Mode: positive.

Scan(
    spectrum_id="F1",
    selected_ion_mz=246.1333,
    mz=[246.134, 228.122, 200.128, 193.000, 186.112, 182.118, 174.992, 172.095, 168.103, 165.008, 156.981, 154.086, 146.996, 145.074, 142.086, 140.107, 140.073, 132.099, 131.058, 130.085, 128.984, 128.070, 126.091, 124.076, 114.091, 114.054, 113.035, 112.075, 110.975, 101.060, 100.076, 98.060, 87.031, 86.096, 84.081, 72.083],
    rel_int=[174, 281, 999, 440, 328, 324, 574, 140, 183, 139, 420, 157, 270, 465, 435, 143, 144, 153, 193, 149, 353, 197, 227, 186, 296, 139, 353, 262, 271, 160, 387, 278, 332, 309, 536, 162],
    assignment=["C11H20NO5+ (precursor)", "C11H18NO4+ loss of H2O", "C10H18NO3+ loss of CH2O2", "", "C9H16NO3+ loss of C2H4O2", "C10H16NO2+ loss of CH2O2 + H2O", "", "C8H14NO3+ loss of C3H6O2", "C9H14NO2+ loss of C2H6O3", "", "", "C8H12NO2+ loss of C3H8O3", "", "", "C7H12NO2+", "C8H14NO+", "", "", "", "C6H12NO2+", "", "C6H10NO2+", "C7H12NO+", "C7H10NO+", "C6H12NO+", "C5H8NO2+", "", "C6H10NO+", "", "C5H9O2+", "C5H10NO+", "C5H8NO+", "", "C5H12N+", "C5H10N+", ""]
)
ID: Tentative composition C11H20NO5+. Confidence 0.85. Eluted at 0.4 min.

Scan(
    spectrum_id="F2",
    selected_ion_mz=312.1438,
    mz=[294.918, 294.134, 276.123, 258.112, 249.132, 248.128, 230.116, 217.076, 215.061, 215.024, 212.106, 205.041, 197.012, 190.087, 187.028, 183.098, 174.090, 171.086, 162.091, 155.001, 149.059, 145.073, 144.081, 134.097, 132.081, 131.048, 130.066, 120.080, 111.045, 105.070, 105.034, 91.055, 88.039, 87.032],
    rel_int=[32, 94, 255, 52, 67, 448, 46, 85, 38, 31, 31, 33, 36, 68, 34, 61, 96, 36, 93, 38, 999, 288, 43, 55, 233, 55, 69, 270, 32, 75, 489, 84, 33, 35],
    assignment=["", "C15H20NO5+ loss of H2O", "C15H18NO4+ loss of 2 H2O", "C15H16NO3+ loss of 3 H2O", "", "C14H18NO3+ loss of CH2O2 + H2O", "C14H16NO2+ loss of CH6O4", "", "", "", "", "", "", "C11H12NO2+", "", "", "C11H12NO+", "", "C10H12NO+", "", "C9H9O2+", "", "C10H10N+", "C9H12N+", "C9H10N+", "C9H7O+", "C9H8N+", "C8H10N+", "", "C8H9+", "C7H5O+", "C7H7+", "", ""]
)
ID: C15H22NO6+; most likely C15H21NO6 as [M+H]+. No structure assigned. Confidence 0.88. Eluted at 0.9 min.

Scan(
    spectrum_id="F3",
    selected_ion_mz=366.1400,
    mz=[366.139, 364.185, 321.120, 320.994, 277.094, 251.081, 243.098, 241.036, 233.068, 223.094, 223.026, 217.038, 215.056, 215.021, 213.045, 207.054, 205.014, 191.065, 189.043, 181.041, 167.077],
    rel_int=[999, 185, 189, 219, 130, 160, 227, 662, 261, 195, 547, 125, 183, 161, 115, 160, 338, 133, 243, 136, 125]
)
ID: Neutral losses: CH3NO to 321.120. Formula: undetermined. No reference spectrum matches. Eluted at 1.7 min.

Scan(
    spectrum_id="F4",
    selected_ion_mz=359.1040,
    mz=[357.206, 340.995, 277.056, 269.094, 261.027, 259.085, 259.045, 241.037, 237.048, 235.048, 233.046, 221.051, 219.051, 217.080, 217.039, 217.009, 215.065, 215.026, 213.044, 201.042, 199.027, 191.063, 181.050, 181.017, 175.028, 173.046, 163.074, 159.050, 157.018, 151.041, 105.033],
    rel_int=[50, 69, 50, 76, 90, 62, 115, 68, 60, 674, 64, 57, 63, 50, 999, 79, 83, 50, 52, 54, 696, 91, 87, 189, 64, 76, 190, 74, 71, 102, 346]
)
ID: Formula candidates: C18H16FN2O5+, score 0.09. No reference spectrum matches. Eluted at 1.9 min.

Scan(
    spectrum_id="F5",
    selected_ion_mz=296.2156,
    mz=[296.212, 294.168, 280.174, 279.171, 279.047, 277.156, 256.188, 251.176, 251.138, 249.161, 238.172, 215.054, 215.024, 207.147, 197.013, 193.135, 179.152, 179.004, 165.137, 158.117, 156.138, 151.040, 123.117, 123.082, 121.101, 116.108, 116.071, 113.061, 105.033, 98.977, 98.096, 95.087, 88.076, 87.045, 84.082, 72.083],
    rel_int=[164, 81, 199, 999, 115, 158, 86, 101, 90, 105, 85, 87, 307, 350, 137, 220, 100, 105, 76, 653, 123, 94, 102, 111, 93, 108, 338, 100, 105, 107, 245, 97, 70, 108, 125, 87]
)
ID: By mass alone: 121.101 C9H13+, 98.096 C6H12N+, 95.087 C7H11+, 88.076 C4H10NO+, 87.045 C4H7O2+, 84.082 C5H10N+. Formula: undetermined. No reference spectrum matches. Eluted at 2.8 min.

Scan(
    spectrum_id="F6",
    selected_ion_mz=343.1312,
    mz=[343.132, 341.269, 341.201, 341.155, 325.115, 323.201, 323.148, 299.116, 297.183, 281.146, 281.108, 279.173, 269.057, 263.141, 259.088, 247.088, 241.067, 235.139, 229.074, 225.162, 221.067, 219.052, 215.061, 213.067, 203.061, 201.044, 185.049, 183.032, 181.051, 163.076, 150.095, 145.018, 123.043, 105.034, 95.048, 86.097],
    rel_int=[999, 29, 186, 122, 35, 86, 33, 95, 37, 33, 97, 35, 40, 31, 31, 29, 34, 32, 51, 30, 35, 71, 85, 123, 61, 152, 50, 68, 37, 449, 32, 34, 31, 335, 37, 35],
    assignment=["C13H24N2NaO5S+ (precursor)", "", "", "", "C13H22N2NaO4S+ loss of H2O", "", "", "", "", "C12H22N2NaO4+ loss of CH2OS", "C11H18N2NaO5+ loss of C2H6S", "", "C9H14N2NaO4S+ loss of C4H10O", "C11H23N2O3S+ loss of C2HNaO2", "", "", "", "C11H20N2NaO2+", "", "C12H21N2O2+", "", "", "", "", "", "", "", "C5H11O5S+", "", "", "C6H16NOS+", "", "", "C7H5O+", "", "C5H12N+"]
)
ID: Tentative composition C13H24N2NaO5S+. The call may need more than this one scan. Confidence 0.62. Eluted at 2.8 min.

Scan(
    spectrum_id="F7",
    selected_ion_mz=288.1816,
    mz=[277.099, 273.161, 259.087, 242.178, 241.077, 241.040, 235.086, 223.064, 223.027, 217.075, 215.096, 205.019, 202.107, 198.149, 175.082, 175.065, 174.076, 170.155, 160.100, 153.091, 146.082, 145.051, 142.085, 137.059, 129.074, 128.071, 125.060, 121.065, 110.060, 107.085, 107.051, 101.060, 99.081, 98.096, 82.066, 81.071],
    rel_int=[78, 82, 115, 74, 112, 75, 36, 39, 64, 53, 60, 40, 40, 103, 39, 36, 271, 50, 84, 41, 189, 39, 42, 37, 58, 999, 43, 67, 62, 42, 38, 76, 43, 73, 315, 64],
    assignment=["", "", "", "", "", "", "", "", "", "", "", "", "", "C11H20NO2+ loss of C3H6O3", "", "", "C7H12NO4+", "C10H20NO+", "", "C9H13O2+", "C6H12NO3+", "", "C7H12NO2+", "", "", "C6H10NO2+", "C7H9O2+", "C8H9O+", "C6H8NO+", "C8H11+", "", "C5H9O2+", "C6H11O+", "C6H12N+", "C5H8N+", "C6H9+"]
)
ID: Tentative composition C14H26NO5+. Class: Carboxylic acids and derivatives. Confidence 0.86. Eluted at 2.9 min.

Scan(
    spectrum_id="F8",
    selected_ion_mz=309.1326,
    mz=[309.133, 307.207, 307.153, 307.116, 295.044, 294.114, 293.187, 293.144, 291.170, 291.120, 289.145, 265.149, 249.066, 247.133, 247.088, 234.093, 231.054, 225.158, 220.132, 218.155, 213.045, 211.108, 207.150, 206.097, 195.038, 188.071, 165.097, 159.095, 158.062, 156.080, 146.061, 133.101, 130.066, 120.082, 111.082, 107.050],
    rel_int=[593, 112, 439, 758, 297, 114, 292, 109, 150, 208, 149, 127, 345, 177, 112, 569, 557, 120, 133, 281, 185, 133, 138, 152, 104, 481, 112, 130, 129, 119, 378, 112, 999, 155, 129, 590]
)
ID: Neutral losses: H2O to 291.120, C6H8O6 to 133.101. Formula: undetermined. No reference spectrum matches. Eluted at 2.9 min.

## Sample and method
Organism: Homo sapiens
Acquired on: impact
Material: Stool
Method: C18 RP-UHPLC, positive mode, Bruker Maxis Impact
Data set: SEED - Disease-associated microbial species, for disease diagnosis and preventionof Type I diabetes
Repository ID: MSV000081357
